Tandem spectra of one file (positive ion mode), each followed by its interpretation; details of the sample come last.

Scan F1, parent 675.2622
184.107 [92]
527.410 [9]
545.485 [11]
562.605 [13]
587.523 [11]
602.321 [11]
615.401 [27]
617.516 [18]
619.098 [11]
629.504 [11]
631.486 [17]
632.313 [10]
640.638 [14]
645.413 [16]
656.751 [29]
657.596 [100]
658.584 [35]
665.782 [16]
Tentative composition C32H44NaO14+. Eluted at 1407 s.

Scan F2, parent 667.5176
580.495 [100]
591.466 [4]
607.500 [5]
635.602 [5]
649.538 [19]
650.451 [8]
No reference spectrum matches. Tentative formulas, best first: C36H77O6P2+ 0.10. Eluted at 1538 s.

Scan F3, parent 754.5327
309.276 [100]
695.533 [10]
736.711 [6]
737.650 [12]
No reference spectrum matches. Tentative formulas, best first: C40H78NNaO8P+ 0.14. Eluted at 1547 s.

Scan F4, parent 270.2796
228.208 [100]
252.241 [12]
Tentative composition C17H36NO+. Some main peaks are unassigned, so the spectrum may be mixed. Eluted at 1585 s.

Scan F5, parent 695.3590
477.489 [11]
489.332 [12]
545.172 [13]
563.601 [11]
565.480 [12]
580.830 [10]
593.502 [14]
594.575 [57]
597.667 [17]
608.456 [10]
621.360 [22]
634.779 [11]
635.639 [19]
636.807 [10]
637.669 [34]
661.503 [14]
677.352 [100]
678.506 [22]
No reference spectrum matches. No confident formula. Neutral losses: H2O to 677.352, C2H2O3 to 621.360. Eluted at 1655 s.

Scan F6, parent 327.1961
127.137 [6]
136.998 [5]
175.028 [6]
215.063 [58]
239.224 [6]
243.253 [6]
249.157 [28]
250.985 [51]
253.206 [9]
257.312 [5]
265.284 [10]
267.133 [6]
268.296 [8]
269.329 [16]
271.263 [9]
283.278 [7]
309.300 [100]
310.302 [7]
The ion is C21H27O3+. This scan alone may not settle the call. Eluted at 1709 s.

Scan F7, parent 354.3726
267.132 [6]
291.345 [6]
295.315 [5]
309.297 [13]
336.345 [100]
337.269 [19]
Tentative composition C23H48NO+. This scan alone may not settle the call. Some main peaks are unassigned, so the spectrum may be mixed. Eluted at 1718 s.

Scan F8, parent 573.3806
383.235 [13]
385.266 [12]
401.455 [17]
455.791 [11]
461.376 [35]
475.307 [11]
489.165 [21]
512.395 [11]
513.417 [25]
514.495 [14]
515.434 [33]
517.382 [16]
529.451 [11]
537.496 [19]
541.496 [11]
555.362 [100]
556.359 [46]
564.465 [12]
Tentative composition C34H53O7+. Eluted at 1815 s.

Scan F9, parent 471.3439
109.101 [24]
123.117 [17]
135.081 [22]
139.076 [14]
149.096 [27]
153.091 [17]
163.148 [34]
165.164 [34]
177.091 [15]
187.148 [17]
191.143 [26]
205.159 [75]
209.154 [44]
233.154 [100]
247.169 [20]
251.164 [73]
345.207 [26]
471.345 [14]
Tentative composition C30H47O4+. This scan alone may not settle the call. Eluted at 1861 s.
Peaks:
109.101 C8H13+
123.117 C9H15+
135.081 C9H11O+
139.076 C8H11O2+
149.096 C10H13O+
153.091 C9H13O2+
163.148 C12H19+
165.164 C12H21+
177.091 C11H13O2+
187.148 C14H19+
191.143 C13H19O+
205.159 C14H21O+
209.154 C13H21O2+
233.154 C15H21O2+
247.169 C16H23O2+
251.164 C15H23O3+
345.207 C21H29O4+ (loss of C9H18)
471.345 C30H47O4+ precursor

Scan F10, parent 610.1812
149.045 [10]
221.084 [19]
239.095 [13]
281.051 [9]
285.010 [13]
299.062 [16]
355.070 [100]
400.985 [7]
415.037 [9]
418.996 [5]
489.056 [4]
Reads as siloxane background ion. This scan alone may not settle the call. Eluted at 1868 s.

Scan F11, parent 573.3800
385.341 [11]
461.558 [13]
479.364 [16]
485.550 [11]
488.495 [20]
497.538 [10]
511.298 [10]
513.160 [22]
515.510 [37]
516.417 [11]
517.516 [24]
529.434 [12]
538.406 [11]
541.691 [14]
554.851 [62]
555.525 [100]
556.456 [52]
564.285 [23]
Tentative composition C34H53O7+. Some main peaks are unassigned, so the spectrum may be mixed. Eluted at 1889 s.

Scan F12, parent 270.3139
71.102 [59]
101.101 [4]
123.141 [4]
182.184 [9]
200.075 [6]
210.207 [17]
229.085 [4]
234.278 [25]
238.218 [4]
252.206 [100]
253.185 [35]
Tentative composition C18H40N+. This scan alone may not settle the call. Some main peaks are unassigned, so the spectrum may be mixed. Eluted at 1890 s.

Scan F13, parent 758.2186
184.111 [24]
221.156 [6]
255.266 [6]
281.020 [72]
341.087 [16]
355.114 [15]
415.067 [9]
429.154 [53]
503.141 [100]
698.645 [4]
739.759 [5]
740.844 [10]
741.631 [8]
Reads as siloxane background ion. This scan alone may not settle the call. Eluted at 1913 s.

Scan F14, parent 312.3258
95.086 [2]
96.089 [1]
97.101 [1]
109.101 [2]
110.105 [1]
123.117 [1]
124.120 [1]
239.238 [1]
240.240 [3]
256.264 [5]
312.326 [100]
Tentative composition C20H42NO+. Eluted at 1923 s.
Peaks:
95.086 C7H11+
97.101 C7H13+
109.101 C8H13+
123.117 C9H15+ (loss of C11H27NO)
239.238 C16H31O+ (loss of C4H11N)
256.264 C16H34NO+ (loss of C4H8)
312.326 C20H42NO+ precursor

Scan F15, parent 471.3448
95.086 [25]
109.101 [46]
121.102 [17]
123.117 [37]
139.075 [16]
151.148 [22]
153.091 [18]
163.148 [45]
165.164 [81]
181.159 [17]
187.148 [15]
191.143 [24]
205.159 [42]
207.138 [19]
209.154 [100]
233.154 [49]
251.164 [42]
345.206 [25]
C30H47O4+; most likely C30H46O4 as [M+H]+. No structure assigned. Eluted at 1924 s.
Peaks:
95.086 C7H11+
109.101 C8H13+
121.102 C9H13+
123.117 C9H15+
139.075 C8H11O2+
151.148 C11H19+
153.091 C9H13O2+
163.148 C12H19+
165.164 C12H21+
181.159 C12H21O+
187.148 C14H19+
191.143 C13H19O+
205.159 C14H21O+
207.138 C13H19O2+
209.154 C13H21O2+
233.154 C15H21O2+
251.164 C15H23O3+
345.206 C21H29O4+ (loss of C9H18)

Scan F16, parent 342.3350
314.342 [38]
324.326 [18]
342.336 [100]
C21H44NO2+; most likely C21H43NO2 as [M+H]+. No structure assigned. Eluted at 1931 s.
Peaks:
314.342 C20H44NO+ (loss of CO)
324.326 C21H42NO+ (loss of H2O)
342.336 C21H44NO2+ precursor

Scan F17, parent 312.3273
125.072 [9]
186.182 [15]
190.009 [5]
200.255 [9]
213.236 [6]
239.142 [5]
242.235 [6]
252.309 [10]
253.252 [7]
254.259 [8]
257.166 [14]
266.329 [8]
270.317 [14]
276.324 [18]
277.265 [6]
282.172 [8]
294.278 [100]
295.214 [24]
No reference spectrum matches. No confident formula. Neutral losses: C2H2O to 270.317. Eluted at 1987 s.

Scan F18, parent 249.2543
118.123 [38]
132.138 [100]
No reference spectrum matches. No confident formula. Small ions: 132.138 C7H18NO+, 118.123 C6H16NO+. Eluted at 2024 s.

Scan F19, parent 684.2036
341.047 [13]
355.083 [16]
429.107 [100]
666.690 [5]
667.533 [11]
Reads as siloxane background ion. This scan alone may not settle the call. Eluted at 2104 s.

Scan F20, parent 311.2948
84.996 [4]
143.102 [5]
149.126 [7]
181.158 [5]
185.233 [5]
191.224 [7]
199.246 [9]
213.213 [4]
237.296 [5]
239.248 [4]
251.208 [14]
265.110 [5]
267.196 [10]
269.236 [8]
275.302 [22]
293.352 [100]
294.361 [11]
Tentative composition C20H39O2+. Eluted at 2146 s.

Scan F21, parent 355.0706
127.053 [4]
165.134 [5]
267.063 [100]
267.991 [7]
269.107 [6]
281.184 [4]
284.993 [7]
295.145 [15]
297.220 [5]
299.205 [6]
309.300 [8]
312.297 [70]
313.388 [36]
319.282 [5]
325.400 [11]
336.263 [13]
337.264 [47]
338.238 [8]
Reads as siloxane background ion. This scan alone may not settle the call. Eluted at 2189 s.

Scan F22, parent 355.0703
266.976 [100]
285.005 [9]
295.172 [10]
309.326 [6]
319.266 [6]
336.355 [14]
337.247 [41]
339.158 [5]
Reads as siloxane background ion. This scan alone may not settle the call. Eluted at 2255 s.

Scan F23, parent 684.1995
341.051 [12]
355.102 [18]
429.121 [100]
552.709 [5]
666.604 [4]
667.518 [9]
Reads as siloxane background ion. This scan alone may not settle the call. Eluted at 2281 s.

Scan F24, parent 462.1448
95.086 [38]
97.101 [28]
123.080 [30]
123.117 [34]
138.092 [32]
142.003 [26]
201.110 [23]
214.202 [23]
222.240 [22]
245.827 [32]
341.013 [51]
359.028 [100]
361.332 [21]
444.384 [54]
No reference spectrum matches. No confident formula. Small ions: 123.117 C9H15+, 97.101 C7H13+, 95.086 C7H11+. Eluted at 2291 s.

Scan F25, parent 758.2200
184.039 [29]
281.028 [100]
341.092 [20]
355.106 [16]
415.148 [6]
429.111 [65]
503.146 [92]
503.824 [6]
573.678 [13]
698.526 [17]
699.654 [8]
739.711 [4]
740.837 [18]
Reads as siloxane background ion. This scan alone may not settle the call. Eluted at 2495 s.

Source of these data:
Sample origin: Homo sapiens
Acquired on: LTQ Orbitrap Velos
Material: primary lung fibroblasts
Method: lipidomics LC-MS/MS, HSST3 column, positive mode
Time: 12 h
Treatment: mock infection (control)
Title: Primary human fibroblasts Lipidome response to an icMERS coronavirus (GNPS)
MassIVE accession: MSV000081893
